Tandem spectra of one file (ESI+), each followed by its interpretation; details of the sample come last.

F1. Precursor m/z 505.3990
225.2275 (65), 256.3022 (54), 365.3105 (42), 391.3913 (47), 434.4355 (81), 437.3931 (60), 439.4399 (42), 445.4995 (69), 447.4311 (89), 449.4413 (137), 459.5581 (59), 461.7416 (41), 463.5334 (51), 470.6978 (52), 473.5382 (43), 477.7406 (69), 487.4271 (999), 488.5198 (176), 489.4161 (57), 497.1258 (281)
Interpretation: Tentative composition C30H53N2O4+. This scan alone may not settle the call. Observed at 53.5 min.

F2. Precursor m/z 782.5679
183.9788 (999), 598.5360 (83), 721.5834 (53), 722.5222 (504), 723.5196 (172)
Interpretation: C44H81NO8P+; most likely C44H80NO8P as [M+H]+. No structure assigned. This scan alone may not settle the call. Observed at 53.6 min.
Assigned peaks: m/z 598.5360 C43H68N+; m/z 722.5222 C42H75O7P+•; m/z 723.5196 C41H74NO7P+•

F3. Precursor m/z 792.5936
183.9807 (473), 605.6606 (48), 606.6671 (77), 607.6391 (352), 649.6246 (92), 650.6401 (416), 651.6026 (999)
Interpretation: Tentative composition C46H83NO7P+. This scan alone may not settle the call. Observed at 53.6 min.

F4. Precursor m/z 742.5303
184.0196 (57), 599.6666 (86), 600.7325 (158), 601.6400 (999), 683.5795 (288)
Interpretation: Tentative composition C41H75NO8P+. The selected precursor is its M+2 isotope peak. Observed at 53.7 min.

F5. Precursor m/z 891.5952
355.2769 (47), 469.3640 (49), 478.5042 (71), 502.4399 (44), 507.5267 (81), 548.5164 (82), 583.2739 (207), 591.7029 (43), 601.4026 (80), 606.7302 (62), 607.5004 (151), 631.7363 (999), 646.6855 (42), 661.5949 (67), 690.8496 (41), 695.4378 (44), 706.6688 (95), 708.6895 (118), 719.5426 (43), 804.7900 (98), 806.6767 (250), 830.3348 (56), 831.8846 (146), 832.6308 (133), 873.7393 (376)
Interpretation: Tentative composition C47H88O13P+. This ion alone may not settle the call. Some main peaks are unassigned, so the spectrum may be mixed. Observed at 53.7 min.

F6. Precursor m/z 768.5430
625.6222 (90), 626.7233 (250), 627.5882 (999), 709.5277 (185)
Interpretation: Tentative composition C43H77NO8P+. The selected precursor is its M+2 isotope peak. Observed at 54.0 min.

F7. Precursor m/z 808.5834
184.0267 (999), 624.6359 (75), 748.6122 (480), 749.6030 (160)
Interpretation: Tentative composition C46H83NO8P+. Observed at 54.1 min.

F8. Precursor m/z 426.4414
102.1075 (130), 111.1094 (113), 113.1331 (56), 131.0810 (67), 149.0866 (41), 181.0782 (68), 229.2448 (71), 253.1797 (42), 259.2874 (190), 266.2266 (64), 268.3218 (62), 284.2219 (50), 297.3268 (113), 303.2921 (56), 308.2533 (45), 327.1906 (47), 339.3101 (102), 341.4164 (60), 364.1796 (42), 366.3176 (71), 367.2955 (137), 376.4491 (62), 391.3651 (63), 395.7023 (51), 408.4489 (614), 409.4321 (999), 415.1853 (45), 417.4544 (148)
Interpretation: Fragments with one fitting formula: 131.0810 C5H11N2O2+, 113.1331 C8H17+. No confident formula. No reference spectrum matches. Observed at 54.3 min.

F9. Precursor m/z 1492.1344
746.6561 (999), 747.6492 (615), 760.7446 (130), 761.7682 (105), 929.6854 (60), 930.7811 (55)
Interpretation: Tentative composition C82H161N2O16P2+. This ion alone may not settle the call. Some main peaks are unassigned, so the spectrum may be mixed. Observed at 54.3 min.

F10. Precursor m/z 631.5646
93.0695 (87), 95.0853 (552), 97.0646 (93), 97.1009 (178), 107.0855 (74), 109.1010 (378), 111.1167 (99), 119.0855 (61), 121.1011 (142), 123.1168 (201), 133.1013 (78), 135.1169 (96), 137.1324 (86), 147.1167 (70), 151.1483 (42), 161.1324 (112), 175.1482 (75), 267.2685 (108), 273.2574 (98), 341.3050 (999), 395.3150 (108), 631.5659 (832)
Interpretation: C41H75O4+; most likely C41H76O5 as [M+H-H2O]+. No structure assigned. Class: Glycerolipids. Observed at 54.4 min.
Assigned peaks: m/z 93.0695 C7H9+; m/z 95.0853 C7H11+; m/z 97.0646 C6H9O+; m/z 97.1009 C7H13+; m/z 107.0855 C8H11+; m/z 109.1010 C8H13+; m/z 111.1167 C8H15+; m/z 119.0855 C9H11+; m/z 121.1011 C9H13+; m/z 123.1168 C9H15+; m/z 133.1013 C10H13+; m/z 135.1169 C10H15+; m/z 137.1324 C10H17+; m/z 147.1167 C11H15+; m/z 151.1483 C11H19+; m/z 161.1324 C12H17+; m/z 175.1482 C13H19+; m/z 267.2685 C18H35O+; m/z 273.2574 C20H33+; m/z 341.3050 C21H41O3+; m/z 395.3150 C24H43O4+; m/z 631.5659 C41H75O4+ precursor

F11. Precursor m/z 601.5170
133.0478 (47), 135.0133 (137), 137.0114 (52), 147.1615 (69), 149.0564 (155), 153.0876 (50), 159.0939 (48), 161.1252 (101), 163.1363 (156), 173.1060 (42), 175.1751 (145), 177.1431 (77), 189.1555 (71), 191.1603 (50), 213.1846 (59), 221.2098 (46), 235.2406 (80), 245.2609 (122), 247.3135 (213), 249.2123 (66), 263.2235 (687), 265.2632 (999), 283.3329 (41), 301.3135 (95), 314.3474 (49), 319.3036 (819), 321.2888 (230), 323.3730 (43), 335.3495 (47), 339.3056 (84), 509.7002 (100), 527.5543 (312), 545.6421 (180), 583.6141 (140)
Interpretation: Tentative composition C39H69O4+. This scan alone may not settle the call. Observed at 54.5 min.

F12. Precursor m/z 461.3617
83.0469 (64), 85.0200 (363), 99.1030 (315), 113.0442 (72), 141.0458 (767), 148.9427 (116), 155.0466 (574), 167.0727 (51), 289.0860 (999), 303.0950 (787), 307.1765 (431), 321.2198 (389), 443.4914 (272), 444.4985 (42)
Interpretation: Tentative composition C29H49O4+. This scan alone may not settle the call. Some main peaks are unassigned, so the spectrum may be mixed. Observed at 54.6 min.

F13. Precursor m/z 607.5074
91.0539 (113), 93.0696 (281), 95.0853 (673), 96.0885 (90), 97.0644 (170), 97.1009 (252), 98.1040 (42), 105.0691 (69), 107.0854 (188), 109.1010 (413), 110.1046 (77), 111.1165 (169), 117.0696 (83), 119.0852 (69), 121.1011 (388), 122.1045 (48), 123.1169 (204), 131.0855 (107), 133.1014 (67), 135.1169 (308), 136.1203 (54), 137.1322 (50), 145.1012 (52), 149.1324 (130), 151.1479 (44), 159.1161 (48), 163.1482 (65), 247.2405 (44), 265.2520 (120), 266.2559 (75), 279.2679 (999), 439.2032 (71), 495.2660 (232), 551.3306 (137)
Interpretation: Tentative composition C41H67O3+. Observed at 54.8 min.
Assigned peaks: m/z 91.0539 C7H7+; m/z 93.0696 C7H9+; m/z 95.0853 C7H11+; m/z 97.0644 C6H9O+; m/z 97.1009 C7H13+; m/z 105.0691 C8H9+; m/z 107.0854 C8H11+; m/z 109.1010 C8H13+; m/z 111.1165 C8H15+; m/z 117.0696 C9H9+; m/z 119.0852 C9H11+; m/z 121.1011 C9H13+; m/z 123.1169 C9H15+; m/z 131.0855 C10H11+; m/z 133.1014 C10H13+; m/z 135.1169 C10H15+; m/z 137.1322 C10H17+; m/z 145.1012 C11H13+; m/z 149.1324 C11H17+; m/z 151.1479 C11H19+; m/z 159.1161 C12H15+; m/z 163.1482 C12H19+; m/z 265.2520 C18H33O+; m/z 279.2679 C19H35O+

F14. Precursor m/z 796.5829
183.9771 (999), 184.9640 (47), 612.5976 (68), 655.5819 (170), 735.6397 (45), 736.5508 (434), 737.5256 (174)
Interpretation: Tentative composition C45H83NO8P+. Observed at 54.9 min.

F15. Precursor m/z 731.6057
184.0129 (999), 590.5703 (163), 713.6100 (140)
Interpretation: Tentative composition C41H84N2O6P+. This scan alone may not settle the call. Observed at 55.0 min.

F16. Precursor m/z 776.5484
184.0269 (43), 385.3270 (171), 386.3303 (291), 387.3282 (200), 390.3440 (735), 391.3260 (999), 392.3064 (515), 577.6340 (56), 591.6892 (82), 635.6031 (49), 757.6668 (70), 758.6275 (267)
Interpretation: Tentative composition C45H77NO7P+. The selected precursor is its M+2 isotope peak. Observed at 55.1 min.

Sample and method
Species: Homo sapiens
MS platform: LTQ Orbitrap Velos
Treatment: MERS-CoV expressing RFP infection
Time: 0 hours
Method: lipidomics, positive mode
Material: Calu-3 2B4 cells
Data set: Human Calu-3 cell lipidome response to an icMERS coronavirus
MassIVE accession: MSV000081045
